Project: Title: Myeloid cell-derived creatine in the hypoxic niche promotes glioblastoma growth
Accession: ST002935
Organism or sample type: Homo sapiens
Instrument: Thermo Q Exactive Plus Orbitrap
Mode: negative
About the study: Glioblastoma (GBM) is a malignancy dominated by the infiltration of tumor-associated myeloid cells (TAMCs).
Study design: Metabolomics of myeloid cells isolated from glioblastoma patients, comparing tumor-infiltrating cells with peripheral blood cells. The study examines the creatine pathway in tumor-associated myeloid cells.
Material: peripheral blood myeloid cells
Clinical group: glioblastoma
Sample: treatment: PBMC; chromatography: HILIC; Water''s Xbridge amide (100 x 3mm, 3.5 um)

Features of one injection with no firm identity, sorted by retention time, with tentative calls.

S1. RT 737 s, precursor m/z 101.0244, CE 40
57.0345 19 C3H5O-
59.0137 100 C2H3O2-
73.0295 24 C3H5O2-
80.3732 13
80.5284 13
Composition C4H5O3-; not identified further. (p = 1.00)

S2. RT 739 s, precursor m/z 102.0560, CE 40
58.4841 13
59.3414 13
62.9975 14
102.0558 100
Composition C4H8NO2-; not identified further. This scan alone may not settle the call.

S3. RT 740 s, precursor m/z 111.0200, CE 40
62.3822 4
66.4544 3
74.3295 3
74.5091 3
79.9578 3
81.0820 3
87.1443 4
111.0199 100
Ion formula probably C4H3N2O2-. This scan alone may not settle the call.

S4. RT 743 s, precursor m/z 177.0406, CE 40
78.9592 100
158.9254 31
Ion formula probably C6H9O6-. This ion alone may not settle the call. Much of the strong signal is not assigned to this ion. The spectrum may be mixed.

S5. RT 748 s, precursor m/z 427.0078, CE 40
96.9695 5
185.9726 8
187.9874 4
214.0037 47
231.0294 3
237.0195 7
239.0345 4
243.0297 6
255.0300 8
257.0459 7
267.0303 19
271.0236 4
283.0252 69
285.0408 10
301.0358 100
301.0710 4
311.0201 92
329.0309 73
Formula candidates: C17H12ClO11- (93% of fragment height). Neutral losses: H3PO4 to 329.0309.

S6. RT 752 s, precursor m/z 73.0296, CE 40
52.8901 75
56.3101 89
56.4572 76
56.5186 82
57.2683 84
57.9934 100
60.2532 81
Composition C3H5O2-; not identified further. Possibly formed in the source. Much of the strong signal is not assigned to this ion.

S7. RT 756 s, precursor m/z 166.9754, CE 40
78.9593 100 O3P-
107.0127 2
148.9732 5
151.8990 2
Ion formula probably C3H4O6P-. (p = 0.70).
Possible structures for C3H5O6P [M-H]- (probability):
  Phosphoenolpyruvate, C=C(OP(=O)(O)O)C(=O)O: 0.26
  none of these: 0.74

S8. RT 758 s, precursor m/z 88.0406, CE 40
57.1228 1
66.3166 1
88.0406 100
Ion formula probably C3H6NO2-. Possibly formed in the source.

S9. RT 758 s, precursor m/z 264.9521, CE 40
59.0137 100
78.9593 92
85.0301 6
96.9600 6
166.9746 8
Formula candidates: C3H7O10P2- (82% of fragment height). The first would be C3H8O10P2 as [M-H]-. Under C3H7O10P2-: fragment formulas: 166.9746 C3H4O6P-, 78.9593 O3P-, 59.0137 C2H3O2-. The spectrum may be mixed.

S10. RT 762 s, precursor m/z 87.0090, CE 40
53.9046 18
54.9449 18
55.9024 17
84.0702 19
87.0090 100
Likely inorganic or metal-containing ion. (p = 0.65)

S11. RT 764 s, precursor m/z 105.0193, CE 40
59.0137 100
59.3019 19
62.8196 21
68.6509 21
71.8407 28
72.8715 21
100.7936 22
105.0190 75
Composition C3H5O4-; not identified further. This scan alone may not settle the call.

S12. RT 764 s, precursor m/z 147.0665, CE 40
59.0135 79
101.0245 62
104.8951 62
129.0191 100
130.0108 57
Ion formula probably C6H11O4-. Much of the strong signal is not assigned to this ion.

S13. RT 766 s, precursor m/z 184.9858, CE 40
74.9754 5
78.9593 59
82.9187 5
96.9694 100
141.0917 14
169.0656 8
Likely inorganic or metal-containing ion. (p = 0.80)

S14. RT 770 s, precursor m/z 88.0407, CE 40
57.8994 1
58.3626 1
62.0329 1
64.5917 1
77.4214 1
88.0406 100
Composition C3H6NO2-; not identified further. Possibly formed in the source.

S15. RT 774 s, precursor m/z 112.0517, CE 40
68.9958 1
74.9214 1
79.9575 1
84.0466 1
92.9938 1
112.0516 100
Ion formula probably C4H6N3O-.

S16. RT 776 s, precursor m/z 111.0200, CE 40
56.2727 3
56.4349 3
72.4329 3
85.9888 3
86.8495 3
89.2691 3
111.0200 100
Composition C4H3N2O2-; not identified further. This scan alone may not settle the call.

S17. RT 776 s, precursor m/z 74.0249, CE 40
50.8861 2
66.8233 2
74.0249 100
Ion formula probably C2H4NO2-. Possibly formed in the source.

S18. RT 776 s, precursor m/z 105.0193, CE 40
53.1001 15
59.0136 100 C2H3O2-
61.6491 16
72.9933 16 C2HO3-
105.0192 49 C3H5O4- (precursor)
Composition C3H5O4-; not identified further. (p = 1.00)

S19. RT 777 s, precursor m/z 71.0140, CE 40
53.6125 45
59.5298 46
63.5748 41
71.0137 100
Composition C3H3O2-; not identified further. Possibly formed in the source. Much of the strong signal is not assigned to this ion.

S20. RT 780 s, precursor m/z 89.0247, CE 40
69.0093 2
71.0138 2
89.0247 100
Composition C3H5O3-; not identified further. This scan alone may not settle the call.

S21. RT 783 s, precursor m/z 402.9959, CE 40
78.9593 100 O3P- metaphosphate
90.0023 5
111.0200 39 C4H3N2O2-
149.1716 5
158.9254 74
272.9568 18 C5H7O9P2-
308.9652 5
323.0278 5 C9H12N2O9P-
[M-H]- of C9H14N2O12P2, probably Uridine 5'-diphosphate, O=c1ccn(C2OC(COP(=O)(O)OP(=O)(O)O)C(O)C2O)c(=O)[nH]1. (p = 0.89).
Possible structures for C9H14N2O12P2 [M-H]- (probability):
  Uridine 5'-diphosphate, O=c1ccn(C2OC(COP(=O)(O)OP(=O)(O)O)C(O)C2O)c(=O)[nH]1: 0.89
  none of these: 0.11

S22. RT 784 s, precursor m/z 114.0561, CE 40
54.9940 1
66.0350 1 C4H4N-
70.0296 1 C3H4NO-
114.0560 100 C5H8NO2- (precursor)
C5H8NO2-; most likely C5H9NO2 as [M-H]-. No structure assigned. (p = 0.89)

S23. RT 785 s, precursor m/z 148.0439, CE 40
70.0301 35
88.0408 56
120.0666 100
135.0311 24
Composition C5H10NO2S-; not identified further. Much of the strong signal is not assigned to this ion.

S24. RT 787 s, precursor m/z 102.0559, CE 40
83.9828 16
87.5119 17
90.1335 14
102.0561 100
Composition C4H8NO2-; not identified further. This scan alone may not settle the call. The spectrum may be mixed.

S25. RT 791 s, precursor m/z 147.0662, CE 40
59.0137 54 C2H3O2-
85.0297 67 C4H5O2-
87.0092 67 C3H3O3-
147.0656 100 C6H11O4- (precursor)
C6H11O4-; most likely C6H12O4 as [M-H]-. No structure assigned. (p = 0.88).
Possible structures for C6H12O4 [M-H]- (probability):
  beta-Olivopyranose, CC1OC(O)CC(O)C1O: 0.28
  4,6-dideoxyglucose, CC1CC(O)C(O)C(O)O1: 0.09
  2-methoxy-5-methyloxolane-3,4-diol, COC1OC(C)C(O)C1O: 0.09
  2-methyloxane-3,4,5-triol, CC1OCC(O)C(O)C1O: 0.04
  none of these: 0.50
